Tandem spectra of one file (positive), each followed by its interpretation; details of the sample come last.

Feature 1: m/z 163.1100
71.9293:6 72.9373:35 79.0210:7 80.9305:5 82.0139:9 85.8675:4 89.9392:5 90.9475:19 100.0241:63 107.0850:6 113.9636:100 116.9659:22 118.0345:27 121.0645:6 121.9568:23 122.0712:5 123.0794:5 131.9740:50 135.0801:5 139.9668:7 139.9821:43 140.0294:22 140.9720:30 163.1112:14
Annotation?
Small ions: 122.0712 C6H8N3+, 107.0850 C8H11+. Retention time: 10.1 min.

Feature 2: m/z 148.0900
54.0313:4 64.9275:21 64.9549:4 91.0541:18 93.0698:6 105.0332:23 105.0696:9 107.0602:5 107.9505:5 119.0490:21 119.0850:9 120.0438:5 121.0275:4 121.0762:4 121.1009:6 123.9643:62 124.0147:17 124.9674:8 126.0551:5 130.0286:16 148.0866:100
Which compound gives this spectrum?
Small ions: 93.0698 C7H9+, 91.0541 C7H7+. Commonly read as 91.0541 (benzyl or tropylium), though other structures fit. Retention time: 10.1 min.

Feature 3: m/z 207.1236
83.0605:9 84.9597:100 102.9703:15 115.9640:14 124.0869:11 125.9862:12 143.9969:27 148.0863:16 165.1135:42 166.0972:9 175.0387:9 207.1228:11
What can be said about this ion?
Tentative composition C10H15N4O+. The call may need more than this one scan. Much of the strong signal is not assigned to this ion. Retention time: 10.1 min.

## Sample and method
Instrument: Q Exactive
Sample: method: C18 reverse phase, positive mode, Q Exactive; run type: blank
Title: ONR Primary - Stool
Keywords: sleep, GNPS, ONR, Stool, Metabolomics
